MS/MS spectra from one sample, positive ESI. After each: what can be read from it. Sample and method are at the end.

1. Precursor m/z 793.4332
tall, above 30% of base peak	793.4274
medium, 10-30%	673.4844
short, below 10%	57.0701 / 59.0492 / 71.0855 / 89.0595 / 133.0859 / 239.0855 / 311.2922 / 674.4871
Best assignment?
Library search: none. No formula scored well. Small ions: 133.0859 C6H13O3+, 89.0595 C4H9O2+, 71.0855 C5H11+, 59.0492 C3H7O+, 57.0701 C4H9+. It comes off at 8.3 min.

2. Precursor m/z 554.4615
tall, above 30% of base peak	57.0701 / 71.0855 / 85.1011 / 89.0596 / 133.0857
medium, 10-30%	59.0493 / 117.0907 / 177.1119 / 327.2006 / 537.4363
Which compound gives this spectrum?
Tentatively CCCCCCCCCCCCCCCOCCOCCOCCOCCOCCOCCOCCO or a related isomer (C29H60O8, [M+NH4]+). Likely class: Organooxygen compounds. It comes off at 8.3 min.
Annotated peaks: 57.0701 = C4H9+; 59.0493 = C3H7O+; 71.0855 = C5H11+; 85.1011 = C6H13+; 117.0907 = C6H13O2+; 327.2006 = C14H31O8+; 537.4363 = C29H61O8+ (loss of NH3)
Candidates for C29H60O8 [M+NH4]+, with the chance of each: CCCCCCCCCCCCCCCOCCOCCOCCOCCOCCOCCOCCO (0.63); something else (0.37)

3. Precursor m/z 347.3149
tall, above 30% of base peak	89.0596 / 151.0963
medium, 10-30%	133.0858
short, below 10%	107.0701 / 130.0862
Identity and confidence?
[M+H]+ of C20H42O4; probably 2-[2-(2-tetradecoxyethoxy)ethoxy]ethanol, CCCCCCCCCCCCCCOCCOCCOCCO or a near isomer. Likely class: Organooxygen compounds. It comes off at 8.0 min.
Annotated peaks: 107.0701 = C4H11O3+; 151.0963 = C6H15O4+
Candidates for C20H42O4 [M+H]+, with the chance of each: 2-[2-(2-tetradecoxyethoxy)ethoxy]ethanol, CCCCCCCCCCCCCCOCCOCCOCCO (0.74); something else (0.26)

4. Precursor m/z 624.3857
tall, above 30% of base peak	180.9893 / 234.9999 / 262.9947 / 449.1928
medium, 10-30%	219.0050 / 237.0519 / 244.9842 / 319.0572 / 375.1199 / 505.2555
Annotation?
Tentative composition C30H59NO10P+. It comes off at 8.2 min.
Annotated peaks: 180.9893 = C4H6O6P+; 219.0050 = C7H8O6P+; 234.9999 = C7H8O7P+; 237.0519 = C8H14O6P+; 244.9842 = C8H6O7P+; 262.9947 = C8H8O8P+; 319.0572 = C12H16O8P+

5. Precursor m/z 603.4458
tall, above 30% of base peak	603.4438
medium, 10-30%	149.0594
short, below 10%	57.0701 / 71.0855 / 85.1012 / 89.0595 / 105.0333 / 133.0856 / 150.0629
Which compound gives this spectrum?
Tentative composition C31H64NaO9+. This ion alone may not settle the call. It comes off at 8.3 min.
Annotated peaks: 57.0701 = C4H9+; 71.0855 = C5H11+; 85.1012 = C6H13+; 105.0333 = C7H5O+; 149.0594 = C9H9O2+; 603.4438 = precursor

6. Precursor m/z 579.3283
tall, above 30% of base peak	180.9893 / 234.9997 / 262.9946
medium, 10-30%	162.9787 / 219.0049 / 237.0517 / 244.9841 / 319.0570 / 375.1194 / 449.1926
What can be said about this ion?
Tentative composition C28H52O10P+. It comes off at 8.2 min.
Annotated peaks: 162.9787 = C4H4O5P+; 180.9893 = C4H6O6P+; 219.0049 = C7H8O6P+; 234.9997 = C7H8O7P+; 237.0517 = C8H14O6P+; 244.9841 = C8H6O7P+; 262.9946 = C8H8O8P+; 449.1926 = C20H34O9P+

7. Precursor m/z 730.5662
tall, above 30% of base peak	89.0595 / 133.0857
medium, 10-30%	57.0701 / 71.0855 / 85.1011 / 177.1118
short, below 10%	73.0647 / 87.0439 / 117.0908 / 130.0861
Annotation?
Tentatively CCCCCCCCCCCCCCCOCCOCCOCCOCCOCCOCCOCCOCCOCCOCCOCCO or a related isomer (C37H76O12, [M+NH4]+). Likely class: Organooxygen compounds. It comes off at 8.3 min.
Annotated peaks: 57.0701 = C4H9+; 71.0855 = C5H11+; 73.0647 = C4H9O+; 85.1011 = C6H13+; 87.0439 = C4H7O2+; 89.0595 = C4H9O2+; 117.0908 = C6H13O2+; 133.0857 = C6H13O3+; 177.1118 = C8H17O4+
Candidates for C37H76O12 [M+NH4]+, with the chance of each: CCCCCCCCCCCCCCCOCCOCCOCCOCCOCCOCCOCCOCCOCCOCCOCCO (0.37); something else (0.63)

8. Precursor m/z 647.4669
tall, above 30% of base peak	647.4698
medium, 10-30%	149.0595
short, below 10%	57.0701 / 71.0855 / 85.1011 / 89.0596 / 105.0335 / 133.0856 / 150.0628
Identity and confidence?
Likely formula C33H68O10 ([M+Na]+, ion C33H68NaO10+). This ion alone may not settle the call. It comes off at 8.3 min.
Annotated peaks: 57.0701 = C4H9+; 71.0855 = C5H11+; 85.1011 = C6H13+; 89.0596 = C4H9O2+; 105.0335 = C7H5O+; 133.0856 = C6H13O3+; 149.0595 = C9H9O2+; 647.4698 = precursor

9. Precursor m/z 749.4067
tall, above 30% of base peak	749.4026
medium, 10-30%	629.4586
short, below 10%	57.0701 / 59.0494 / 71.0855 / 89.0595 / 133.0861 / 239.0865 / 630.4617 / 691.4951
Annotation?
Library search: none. No formula scored well. Small ions: 133.0861 C6H13O3+, 89.0595 C4H9O2+, 71.0855 C5H11+, 59.0494 C3H7O+, 57.0701 C4H9+. It comes off at 8.2 min.

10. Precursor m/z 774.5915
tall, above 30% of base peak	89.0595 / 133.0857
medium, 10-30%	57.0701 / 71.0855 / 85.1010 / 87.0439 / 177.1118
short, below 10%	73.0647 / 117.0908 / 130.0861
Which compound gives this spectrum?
Likely formula C39H80O13 ([M+NH4]+, ion C39H84NO13+). It comes off at 8.2 min.
Annotated peaks: 57.0701 = C4H9+; 71.0855 = C5H11+; 73.0647 = C4H9O+; 85.1010 = C6H13+; 87.0439 = C4H7O2+; 89.0595 = C4H9O2+; 117.0908 = C6H13O2+; 133.0857 = C6H13O3+; 177.1118 = C8H17O4+
Candidates for C39H80O13 [M+NH4]+, with the chance of each: CCCCCCCCCCCCCCCOCCOCCOCCOCCOCCOCCOCCOCCOCCOCCOCCOCCO (0.08); CCCCCCCCCCCCCOCC(C)OCC(C)OCCOCCOCCOCCOCCOCCOCCOCCOCCOCCO (in silico) (0.03); CCCCCCCCCCCCOCC(C)OCC(C)OCC(C)OCCOCCOCCOCCOCCOCCOCCOCCOCCO (in silico) (0.03); something else (0.86)

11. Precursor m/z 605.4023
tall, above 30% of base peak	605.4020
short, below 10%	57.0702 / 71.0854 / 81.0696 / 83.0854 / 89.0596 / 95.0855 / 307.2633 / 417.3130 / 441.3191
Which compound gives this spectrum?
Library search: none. Candidate ion formulas, none certain: C35H57O8+ 0.19. Small ions: 95.0855 C7H11+, 89.0596 C4H9O2+, 83.0854 C6H11+, 81.0696 C6H9+, 71.0854 C5H11+, 57.0702 C4H9+. It comes off at 8.0 min.

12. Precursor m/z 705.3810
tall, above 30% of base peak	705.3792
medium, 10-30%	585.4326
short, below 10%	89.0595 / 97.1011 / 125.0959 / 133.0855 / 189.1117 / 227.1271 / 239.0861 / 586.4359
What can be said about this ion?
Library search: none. No formula scored well. Small ions: 133.0855 C6H13O3+, 125.0959 C8H13O+, 97.1011 C7H13+, 89.0595 C4H9O2+. It comes off at 8.2 min.

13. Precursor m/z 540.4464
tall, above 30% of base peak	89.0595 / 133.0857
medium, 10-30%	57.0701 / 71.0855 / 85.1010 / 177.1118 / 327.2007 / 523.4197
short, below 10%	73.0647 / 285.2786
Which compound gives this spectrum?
Tentatively CCCCCCCCCCCCCCOCCOCCOCCOCCOCCOCCOCCO or a related isomer (C28H58O8, [M+NH4]+). Likely class: Organooxygen compounds. It comes off at 8.1 min.
Annotated peaks: 57.0701 = C4H9+; 71.0855 = C5H11+; 73.0647 = C4H9O+; 85.1010 = C6H13+; 285.2786 = C18H37O2+; 327.2007 = C14H31O8+; 523.4197 = C28H59O8+ (loss of NH3)
Candidates for C28H58O8 [M+NH4]+, with the chance of each: CCCCCCCCCCCCCCOCCOCCOCCOCCOCCOCCOCCO (0.58); something else (0.42)

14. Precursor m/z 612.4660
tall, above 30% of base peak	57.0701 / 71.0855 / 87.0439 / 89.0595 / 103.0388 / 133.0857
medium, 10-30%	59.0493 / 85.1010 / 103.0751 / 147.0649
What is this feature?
Tentatively CCCCCCCCCCCCCCCOCCOCCOCCOCCOCCOCCOCCOCC(=O)O or a related isomer (C31H62O10, [M+NH4]+). It comes off at 8.3 min.
Annotated peaks: 57.0701 = C4H9+; 59.0493 = C3H7O+; 71.0855 = C5H11+; 85.1010 = C6H13+; 87.0439 = C4H7O2+; 89.0595 = C4H9O2+; 103.0388 = C4H7O3+; 103.0751 = C5H11O2+; 133.0857 = C6H13O3+; 147.0649 = C6H11O4+
Candidates for C31H62O10 [M+NH4]+, with the chance of each: CCCCCCCCCCCCCCCOCCOCCOCCOCCOCCOCCOCCOCC(=O)O (0.62); something else (0.38)

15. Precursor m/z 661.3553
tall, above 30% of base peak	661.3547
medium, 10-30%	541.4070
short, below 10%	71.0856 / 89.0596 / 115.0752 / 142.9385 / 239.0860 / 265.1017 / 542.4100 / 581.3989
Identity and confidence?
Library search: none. No formula scored well. Neutral losses: SO3 to 581.3989. Small ions: 115.0752 C6H11O2+, 89.0596 C4H9O2+, 71.0856 C5H11+. It comes off at 8.2 min.

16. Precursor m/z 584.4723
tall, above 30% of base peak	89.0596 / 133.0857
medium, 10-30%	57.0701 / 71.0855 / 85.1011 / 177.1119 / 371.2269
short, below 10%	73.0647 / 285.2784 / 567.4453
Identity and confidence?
Tentatively CCCCCCCCCCCCCCOCCOCCOCCOCCOCCOCCOCCOCCO or a related isomer (C30H62O9, [M+NH4]+). Likely class: Organooxygen compounds. It comes off at 8.1 min.
Annotated peaks: 57.0701 = C4H9+; 71.0855 = C5H11+; 73.0647 = C4H9O+; 85.1011 = C6H13+; 89.0596 = C4H9O2+; 133.0857 = C6H13O3+; 177.1119 = C8H17O4+; 285.2784 = C18H37O2+; 371.2269 = C16H35O9+; 567.4453 = C30H63O9+ (loss of NH3)
Candidates for C30H62O9 [M+NH4]+, with the chance of each: CCCCCCCCCCCCCCOCCOCCOCCOCCOCCOCCOCCOCCO (0.59); something else (0.41)

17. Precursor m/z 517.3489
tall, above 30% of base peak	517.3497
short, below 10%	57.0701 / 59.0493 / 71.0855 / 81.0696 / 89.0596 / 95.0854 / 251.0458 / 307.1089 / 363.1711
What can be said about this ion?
Composition C26H54KO7+; not identified further. Likely class: Organooxygen compounds. This ion alone may not settle the call. It comes off at 8.1 min.
Annotated peaks: 57.0701 = C4H9+; 59.0493 = C3H7O+; 71.0855 = C5H11+; 81.0696 = C6H9+; 95.0854 = C7H11+; 517.3497 = precursor

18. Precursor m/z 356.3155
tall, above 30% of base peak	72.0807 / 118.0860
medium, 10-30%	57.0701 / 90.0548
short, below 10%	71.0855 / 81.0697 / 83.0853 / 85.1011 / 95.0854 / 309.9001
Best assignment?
Likely formula C21H41NO3 ([M+H]+, ion C21H42NO3+). Likely class: Carboxylic acids and derivatives. It comes off at 8.1 min.
Annotated peaks: 57.0701 = C4H9+; 71.0855 = C5H11+; 72.0807 = C4H10N+; 81.0697 = C6H9+; 83.0853 = C6H11+; 85.1011 = C6H13+; 90.0548 = C3H8NO2+; 95.0854 = C7H11+; 118.0860 = C5H12NO2+
Candidates for C21H41NO3 [M+H]+, with the chance of each: N-Palmitoyl valine, CCCCCCCCCCCCCCCC(=O)NC(C(=O)O)C(C)C (0.30); 2-(hexadecanoylamino)pentanoic acid, CCCCCCCCCCCCCCCC(=O)NC(CCC)C(=O)O (0.04); something else (0.66)

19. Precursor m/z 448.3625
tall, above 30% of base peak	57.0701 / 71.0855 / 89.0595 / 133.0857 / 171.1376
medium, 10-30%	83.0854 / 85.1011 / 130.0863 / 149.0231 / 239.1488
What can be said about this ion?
Tentative composition C24H50NO6+. This ion alone may not settle the call. It comes off at 8.2 min.
Annotated peaks: 57.0701 = C4H9+; 71.0855 = C5H11+; 83.0854 = C6H11+; 85.1011 = C6H13+; 171.1376 = C10H19O2+; 239.1488 = C10H23O6+

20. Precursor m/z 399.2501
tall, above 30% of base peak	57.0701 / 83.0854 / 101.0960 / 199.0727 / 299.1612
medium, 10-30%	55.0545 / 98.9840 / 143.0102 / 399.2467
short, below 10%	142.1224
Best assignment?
[M+H]+ of C18H39O7P, probably Tri(butoxyethyl)phosphate, CCCCOCCOP(=O)(OCCOCCCC)OCCOCCCC. Likely class: Organic phosphoric acids and derivatives. It comes off at 8.2 min.
Annotated peaks: 55.0545 = C4H7+; 57.0701 = C4H9+ (piece *CCCC); 83.0854 = C6H11+; 98.9840 = H4O4P+; 101.0960 = C6H13O+ (piece *CCOCCCC); 143.0102 = C2H8O5P+; 199.0727 = C6H16O5P+; 299.1612 = C12H28O6P+ (piece *OP(=O)(OCCOCCCC)OCCOCCCC); 399.2467 = precursor
Candidates for C18H39O7P [M+H]+, with the chance of each: Tri(butoxyethyl)phosphate, CCCCOCCOP(=O)(OCCOCCCC)OCCOCCCC (0.79); something else (0.21)

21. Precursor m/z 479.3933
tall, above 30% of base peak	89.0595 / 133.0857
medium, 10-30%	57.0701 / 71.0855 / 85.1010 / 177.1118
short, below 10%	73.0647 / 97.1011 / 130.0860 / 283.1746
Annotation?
Tentatively 3,6,9,12,15,18-Hexaoxadotriacontan-1-ol, CCCCCCCCCCCCCCOCCOCCOCCOCCOCCOCCO or a related isomer (C26H54O7, [M+H]+). Likely class: Organooxygen compounds. It comes off at 8.1 min.
Annotated peaks: 57.0701 = C4H9+; 71.0855 = C5H11+; 73.0647 = C4H9O+; 85.1010 = C6H13+; 97.1011 = C7H13+; 283.1746 = C12H27O7+
Candidates for C26H54O7 [M+H]+, with the chance of each: 3,6,9,12,15,18-Hexaoxadotriacontan-1-ol, CCCCCCCCCCCCCCOCCOCCOCCOCCOCCOCCO (0.66); something else (0.34)

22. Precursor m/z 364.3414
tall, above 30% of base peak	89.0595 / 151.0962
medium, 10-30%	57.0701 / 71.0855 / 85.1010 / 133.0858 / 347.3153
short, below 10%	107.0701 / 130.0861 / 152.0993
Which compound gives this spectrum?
Tentatively 2-[2-(2-tetradecoxyethoxy)ethoxy]ethanol, CCCCCCCCCCCCCCOCCOCCOCCO or a related isomer (C20H42O4, [M+NH4]+). Likely class: Organooxygen compounds. It comes off at 8.2 min.
Annotated peaks: 57.0701 = C4H9+; 71.0855 = C5H11+; 85.1010 = C6H13+; 107.0701 = C4H11O3+; 151.0962 = C6H15O4+; 347.3153 = C20H43O4+ (loss of NH3)
Candidates for C20H42O4 [M+NH4]+, with the chance of each: 2-[2-(2-tetradecoxyethoxy)ethoxy]ethanol, CCCCCCCCCCCCCCOCCOCCOCCO (0.59); something else (0.41)

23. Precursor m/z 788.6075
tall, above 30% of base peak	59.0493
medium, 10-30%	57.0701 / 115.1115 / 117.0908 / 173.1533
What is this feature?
Likely formula C40H82O13 ([M+NH4]+, ion C40H86NO13+). Likely class: Organooxygen compounds. It comes off at 8.1 min.
Annotated peaks: 57.0701 = C4H9+; 59.0493 = C3H7O+; 115.1115 = C7H15O+; 117.0908 = C6H13O2+; 173.1533 = C10H21O2+
Candidates for C40H82O13 [M+NH4]+, with the chance of each: CCCCOCC(C)OCC(C)OCC(C)OCC(C)OCC(C)OCC(C)OCC(C)OCC(C)OCC(C)OCC(C)OCC(C)OCC(C)O (0.40); CCCCOC(C)COC(C)COC(C)COC(C)COC(C)COC(C)COC(C)COC(C)COC(C)COC(C)COC(C)COC(C)CO (0.26); something else (0.34)

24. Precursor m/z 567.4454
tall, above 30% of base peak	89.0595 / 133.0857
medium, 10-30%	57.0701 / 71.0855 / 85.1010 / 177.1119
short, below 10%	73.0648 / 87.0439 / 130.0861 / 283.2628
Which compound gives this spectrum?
Tentatively CCCCCCCCCCCCCCOCCOCCOCCOCCOCCOCCOCCOCCO or a related isomer (C30H62O9, [M+H]+). It comes off at 8.1 min.
Annotated peaks: 57.0701 = C4H9+; 71.0855 = C5H11+; 73.0648 = C4H9O+; 85.1010 = C6H13+; 87.0439 = C4H7O2+; 89.0595 = C4H9O2+; 133.0857 = C6H13O3+; 177.1119 = C8H17O4+; 283.2628 = C18H35O2+
Candidates for C30H62O9 [M+H]+, with the chance of each: CCCCCCCCCCCCCCOCCOCCOCCOCCOCCOCCOCCOCCO (0.50); something else (0.50)

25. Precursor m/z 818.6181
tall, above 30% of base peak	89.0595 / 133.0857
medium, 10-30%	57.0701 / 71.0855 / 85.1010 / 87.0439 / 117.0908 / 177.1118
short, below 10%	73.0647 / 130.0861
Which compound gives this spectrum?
Tentatively CCCCCCCCCCCCCCCOCCOCCOCCOCCOCCOCCOCCOCCOCCOCCOCCOCCOCCO or a related isomer (C41H84O14, [M+NH4]+). Likely class: Organooxygen compounds. It comes off at 8.2 min.
Annotated peaks: 57.0701 = C4H9+; 71.0855 = C5H11+; 73.0647 = C4H9O+; 85.1010 = C6H13+; 87.0439 = C4H7O2+; 89.0595 = C4H9O2+; 117.0908 = C6H13O2+; 133.0857 = C6H13O3+; 177.1118 = C8H17O4+
Candidates for C41H84O14 [M+NH4]+, with the chance of each: CCCCCCCCCCCCCCCOCCOCCOCCOCCOCCOCCOCCOCCOCCOCCOCCOCCOCCO (0.51); something else (0.49)

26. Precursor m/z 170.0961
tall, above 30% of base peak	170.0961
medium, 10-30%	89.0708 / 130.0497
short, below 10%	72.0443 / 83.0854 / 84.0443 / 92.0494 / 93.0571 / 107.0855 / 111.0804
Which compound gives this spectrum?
Composition C12H12N+; not identified further. It comes off at 8.0 min.

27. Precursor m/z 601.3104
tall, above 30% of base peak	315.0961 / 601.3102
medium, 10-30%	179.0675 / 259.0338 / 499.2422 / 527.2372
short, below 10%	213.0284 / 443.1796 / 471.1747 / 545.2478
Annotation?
Likely formula C28H51O10P ([M+Na]+, ion C28H51NaO10P+). It comes off at 8.2 min.
Annotated peaks: 179.0675 = C8H12NaO3+; 213.0284 = C7H11NaO4P+; 259.0338 = C8H13NaO6P+; 315.0961 = C12H21NaO6P+; 443.1796 = C19H33NaO8P+; 471.1747 = C20H33NaO9P+; 499.2422 = C23H41NaO8P+; 527.2372 = C24H41NaO9P+ (loss of C4H10O); 545.2478 = C24H43NaO10P+ (loss of C4H8); 601.3102 = precursor

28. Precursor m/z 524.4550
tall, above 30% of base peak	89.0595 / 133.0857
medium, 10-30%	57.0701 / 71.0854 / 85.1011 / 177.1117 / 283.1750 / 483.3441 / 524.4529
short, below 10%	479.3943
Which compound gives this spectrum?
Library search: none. No formula scored well. Small ions: 133.0857 C6H13O3+, 89.0595 C4H9O2+, 85.1011 C6H13+, 71.0854 C5H11+, 57.0701 C4H9+. It comes off at 8.1 min.

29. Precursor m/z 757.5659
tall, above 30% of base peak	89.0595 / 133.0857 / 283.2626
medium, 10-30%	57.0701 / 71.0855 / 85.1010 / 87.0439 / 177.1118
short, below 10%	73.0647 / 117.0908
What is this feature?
Likely formula C39H80O13 ([M+H]+, ion C39H81O13+). Likely class: Organooxygen compounds. It comes off at 8.3 min.
Annotated peaks: 57.0701 = C4H9+; 71.0855 = C5H11+; 73.0647 = C4H9O+; 85.1010 = C6H13+; 87.0439 = C4H7O2+; 89.0595 = C4H9O2+; 117.0908 = C6H13O2+; 133.0857 = C6H13O3+; 177.1118 = C8H17O4+; 283.2626 = C18H35O2+
Candidates for C39H80O13 [M+H]+, with the chance of each: CCCCCCCCCCCCCCCOCCOCCOCCOCCOCCOCCOCCOCCOCCOCCOCCOCCO (0.18); CCCCCCCCCCCCOCCOCCOCCOCCOCCOCCOCCOCCOCCOCCOCCOCCOC(C)C (0.06); CCCCCCCCCCCCCOCC(C)OCC(C)OCCOCCOCCOCCOCCOCCOCCOCCOCCOCCO (in silico) (0.03); something else (0.73)

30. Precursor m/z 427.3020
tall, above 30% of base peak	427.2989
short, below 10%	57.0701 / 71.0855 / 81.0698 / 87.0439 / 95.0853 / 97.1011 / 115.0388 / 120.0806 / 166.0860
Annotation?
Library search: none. No formula scored well. Small ions: 120.0806 C8H10N+, 115.0388 C5H7O3+, 97.1011 C7H13+, 95.0853 C7H11+, 87.0439 C4H7O2+, 81.0698 C6H9+, 71.0855 C5H11+, 57.0701 C4H9+. It comes off at 8.0 min.

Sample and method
Source given for the study: built environment
Mass spectrometer: Q Exactive
Study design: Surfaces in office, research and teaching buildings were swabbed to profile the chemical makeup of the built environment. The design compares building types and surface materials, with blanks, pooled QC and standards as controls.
This injection: material: linoleum surface swab; surface location: floor_by_exit; extract: 50% ethanol; method: C18 positive ESI Q Exactive Plus; setting: research building
Data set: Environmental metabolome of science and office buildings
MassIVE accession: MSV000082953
